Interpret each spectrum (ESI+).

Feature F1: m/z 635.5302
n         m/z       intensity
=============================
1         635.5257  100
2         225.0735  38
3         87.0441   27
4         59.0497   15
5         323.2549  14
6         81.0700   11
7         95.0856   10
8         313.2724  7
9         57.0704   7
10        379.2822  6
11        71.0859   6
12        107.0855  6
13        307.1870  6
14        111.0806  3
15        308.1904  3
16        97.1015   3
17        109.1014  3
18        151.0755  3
By mass alone: 111.0806 C7H11O+, 109.1014 C8H13+, 107.0855 C8H11+, 97.1015 C7H13+, 95.0856 C7H11+, 87.0441 C4H7O2+, 81.0700 C6H9+, 71.0859 C5H11+, 59.0497 C3H7O+, 57.0704 C4H9+. No formula scored well. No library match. RT 447 s.

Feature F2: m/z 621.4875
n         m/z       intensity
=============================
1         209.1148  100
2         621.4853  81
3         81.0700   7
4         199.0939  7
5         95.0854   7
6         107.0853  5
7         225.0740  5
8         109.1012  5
By mass alone: 107.0853 C8H11+, 95.0854 C7H11+, 81.0700 C6H9+. No formula scored well. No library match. RT 448 s.

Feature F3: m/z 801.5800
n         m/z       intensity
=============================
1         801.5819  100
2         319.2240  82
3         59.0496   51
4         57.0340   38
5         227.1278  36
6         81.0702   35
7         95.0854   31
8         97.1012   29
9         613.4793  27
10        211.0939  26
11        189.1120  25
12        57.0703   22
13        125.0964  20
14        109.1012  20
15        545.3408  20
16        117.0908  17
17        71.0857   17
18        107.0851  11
By mass alone: 109.1012 C8H13+, 107.0851 C8H11+, 97.1012 C7H13+, 95.0854 C7H11+, 81.0702 C6H9+, 71.0857 C5H11+, 59.0496 C3H7O+, 57.0703 C4H9+, 57.0340 C3H5O+. No formula scored well. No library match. RT 450 s.

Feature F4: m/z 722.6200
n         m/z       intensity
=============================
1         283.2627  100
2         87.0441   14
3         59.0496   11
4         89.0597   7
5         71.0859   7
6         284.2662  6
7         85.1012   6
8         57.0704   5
By mass alone: 89.0597 C4H9O2+, 87.0441 C4H7O2+, 85.1012 C6H13+, 71.0859 C5H11+, 59.0496 C3H7O+, 57.0704 C4H9+. Ranked ion formulas (unconfirmed): C44H85NO4P+ 0.14. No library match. RT 452 s.

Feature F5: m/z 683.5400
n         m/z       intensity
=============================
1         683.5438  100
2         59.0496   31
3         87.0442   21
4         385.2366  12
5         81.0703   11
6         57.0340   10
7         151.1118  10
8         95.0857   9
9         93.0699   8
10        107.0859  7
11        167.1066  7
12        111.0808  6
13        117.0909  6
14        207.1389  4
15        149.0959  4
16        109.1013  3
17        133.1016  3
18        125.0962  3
By mass alone: 111.0808 C7H11O+, 109.1013 C8H13+, 107.0859 C8H11+, 95.0857 C7H11+, 93.0699 C7H9+, 87.0442 C4H7O2+, 81.0703 C6H9+, 59.0496 C3H7O+, 57.0340 C3H5O+. No formula scored well. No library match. RT 458 s.

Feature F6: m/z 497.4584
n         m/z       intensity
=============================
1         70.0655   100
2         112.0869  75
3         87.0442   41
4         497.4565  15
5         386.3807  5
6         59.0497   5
By mass alone: 87.0442 C4H7O2+, 70.0655 C4H8N+, 59.0497 C3H7O+. Often a marker: 70.0655 (proline immonium); isomers are possible. No formula scored well. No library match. RT 460 s.

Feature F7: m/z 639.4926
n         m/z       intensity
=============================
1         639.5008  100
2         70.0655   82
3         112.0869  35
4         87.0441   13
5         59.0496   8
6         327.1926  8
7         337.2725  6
By mass alone: 87.0441 C4H7O2+, 70.0655 C4H8N+, 59.0496 C3H7O+. Often a marker: 70.0655 (proline immonium); isomers are possible. No formula scored well. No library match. RT 460 s.

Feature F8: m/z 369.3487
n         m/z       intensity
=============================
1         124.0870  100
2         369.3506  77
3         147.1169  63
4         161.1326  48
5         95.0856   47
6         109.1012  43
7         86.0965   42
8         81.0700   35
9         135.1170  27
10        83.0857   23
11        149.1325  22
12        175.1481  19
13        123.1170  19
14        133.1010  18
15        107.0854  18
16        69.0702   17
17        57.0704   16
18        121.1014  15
By mass alone: 161.1326 C12H17+, 149.1325 C11H17+, 147.1169 C11H15+, 135.1170 C10H15+, 123.1170 C9H15+, 109.1012 C8H13+, 107.0854 C8H11+, 95.0856 C7H11+, 86.0965 C5H12N+, 83.0857 C6H11+, 81.0700 C6H9+, 69.0702 C5H9+, 57.0704 C4H9+. Often a marker: 86.0965 (leucine or isoleucine immonium); isomers are possible. No formula scored well. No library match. RT 463 s.

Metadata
Organism or sample type: Homo sapiens
MS platform: Q Exactive
Run details: material: anal region; clinical group: healthy; method: C18 positive ESI, Q Exactive; extract: ethanol-water (9:1)
Data set: Amerindians UrbanizationGradient
Repository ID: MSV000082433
